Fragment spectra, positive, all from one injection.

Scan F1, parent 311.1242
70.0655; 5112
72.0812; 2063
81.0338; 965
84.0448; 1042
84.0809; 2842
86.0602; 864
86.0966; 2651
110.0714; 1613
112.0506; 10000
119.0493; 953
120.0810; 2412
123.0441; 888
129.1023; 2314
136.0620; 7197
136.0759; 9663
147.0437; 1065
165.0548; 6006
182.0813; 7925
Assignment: Ion formula C14H19N2O6+; adduct and structure open. Likely class: Carboxylic acids and derivatives. tR 89 s.
Peak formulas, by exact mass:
70.0655 C4H8N+
72.0812 C4H10N+
81.0338 C5H5O+
84.0448 C4H6NO+
84.0809 C5H10N+
86.0602 C4H8NO+
86.0966 C5H12N+
119.0493 C8H7O+
120.0810 C8H10N+
123.0441 C7H7O2+
129.1023 C6H13N2O+
136.0759 C8H10NO+
147.0437 C9H7O2+
165.0548 C9H9O3+
182.0813 C9H12NO3+

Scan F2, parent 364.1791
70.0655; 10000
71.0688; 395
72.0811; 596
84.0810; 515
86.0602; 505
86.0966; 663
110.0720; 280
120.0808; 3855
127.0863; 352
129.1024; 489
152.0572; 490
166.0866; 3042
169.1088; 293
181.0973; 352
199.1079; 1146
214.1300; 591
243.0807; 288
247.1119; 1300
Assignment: Small ions: 120.0808 C8H10N+, 86.0966 C5H12N+, 86.0602 C4H8NO+, 84.0810 C5H10N+, 72.0811 C4H10N+, 70.0655 C4H8N+. No confident formula. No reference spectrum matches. tR 102 s.

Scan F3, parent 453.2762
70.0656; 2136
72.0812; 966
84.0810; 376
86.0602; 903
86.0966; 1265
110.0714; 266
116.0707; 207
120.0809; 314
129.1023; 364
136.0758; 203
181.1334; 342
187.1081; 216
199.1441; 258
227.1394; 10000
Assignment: Possibly a dimer of the ion at 227.1394. Small ions: 86.0966 C5H12N+, 86.0602 C4H8NO+, 72.0812 C4H10N+, 70.0656 C4H8N+. Formula candidates: C27H37N2O4+, score 0.32. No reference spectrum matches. tR 275 s.

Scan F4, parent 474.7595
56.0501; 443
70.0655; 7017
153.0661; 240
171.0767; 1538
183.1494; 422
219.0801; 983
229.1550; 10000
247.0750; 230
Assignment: Small ions: 171.0767 C7H11N2O3+, 70.0655 C4H8N+. No confident formula. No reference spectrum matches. tR 309 s.

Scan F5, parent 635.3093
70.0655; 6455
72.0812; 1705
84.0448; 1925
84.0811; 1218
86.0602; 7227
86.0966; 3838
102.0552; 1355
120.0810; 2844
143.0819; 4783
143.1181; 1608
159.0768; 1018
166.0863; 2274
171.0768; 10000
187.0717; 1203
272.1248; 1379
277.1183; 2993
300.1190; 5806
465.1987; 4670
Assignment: Small ions: 171.0768 C7H11N2O3+, 159.0768 C6H11N2O3+, 143.1181 C7H15N2O+, 143.0819 C6H11N2O2+, 120.0810 C8H10N+, 102.0552 C4H8NO2+, 86.0966 C5H12N+, 86.0602 C4H8NO+, 84.0811 C5H10N+, 84.0448 C4H6NO+, 72.0812 C4H10N+, 70.0655 C4H8N+. No confident formula. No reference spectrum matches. tR 310 s.

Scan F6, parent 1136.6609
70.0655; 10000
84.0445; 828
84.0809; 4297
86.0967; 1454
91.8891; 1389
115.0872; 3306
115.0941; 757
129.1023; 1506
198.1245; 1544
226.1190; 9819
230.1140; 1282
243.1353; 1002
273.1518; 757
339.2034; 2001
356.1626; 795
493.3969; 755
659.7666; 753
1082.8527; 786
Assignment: Small ions: 129.1023 C6H13N2O+, 115.0872 C5H11N2O+, 86.0967 C5H12N+, 84.0809 C5H10N+, 84.0445 C4H6NO+, 70.0655 C4H8N+. No confident formula. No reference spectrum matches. tR 330 s.

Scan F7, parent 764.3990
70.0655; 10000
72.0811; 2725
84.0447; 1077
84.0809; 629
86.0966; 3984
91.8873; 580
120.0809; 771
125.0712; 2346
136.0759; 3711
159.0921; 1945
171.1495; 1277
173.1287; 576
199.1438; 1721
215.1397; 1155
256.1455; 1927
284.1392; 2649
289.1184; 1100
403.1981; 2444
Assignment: [M+H]+ of C39H53N7O9; probably CC(C)C(N)C(=O)NC(C(=O)NC(Cc1ccc(O)cc1)C(=O)N1CCCC1C(=O)NC(Cc1c[nH]c2ccccc12)C(=O)NC(C(=O)O)C(C)O)C(C)C or a near isomer. Likely class: Polypeptides. tR 374 s.
Peak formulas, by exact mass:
70.0655 C4H8N+
72.0811 C4H10N+
84.0447 C4H6NO+
84.0809 C5H10N+
86.0966 C5H12N+
120.0809 C8H10N+
125.0712 C6H9N2O+
136.0759 C8H10NO+
159.0921 C10H11N2+
171.1495 C9H19N2O+
173.1287 C8H17N2O2+
199.1438 C10H19N2O2+
215.1397 C10H19N2O3+
256.1455 C15H18N3O+
284.1392 C16H18N3O2+
289.1184 C15H17N2O4+
Ranked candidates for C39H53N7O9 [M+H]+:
76% CC(C)C(N)C(=O)NC(C(=O)NC(Cc1ccc(O)cc1)C(=O)N1CCCC1C(=O)NC(Cc1c[nH]c2ccccc12)C(=O)NC(C(=O)O)C(C)O)C(C)C
24% not listed

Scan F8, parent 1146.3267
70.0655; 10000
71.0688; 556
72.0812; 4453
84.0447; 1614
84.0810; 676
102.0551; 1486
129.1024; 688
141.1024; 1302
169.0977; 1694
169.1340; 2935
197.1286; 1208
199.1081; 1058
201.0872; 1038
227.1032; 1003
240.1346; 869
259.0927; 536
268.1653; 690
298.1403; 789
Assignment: Tentative composition C52H60NO28+. Another ion of the same compound would help confirm this. tR 458 s.
Peak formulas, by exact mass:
70.0655 C4H8N+
72.0812 C4H10N+
84.0447 C4H6NO+
84.0810 C5H10N+
102.0551 C4H8NO2+

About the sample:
Source given for the study: 818|Bacteroides thetaiotaomicron
Acquired on: Q Exactive
Time: 0 h
Extract: C18 SPE, methanol-water (1:1)
Treatment: Fries extract
Method: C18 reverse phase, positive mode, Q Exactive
Medium: PSB
Title: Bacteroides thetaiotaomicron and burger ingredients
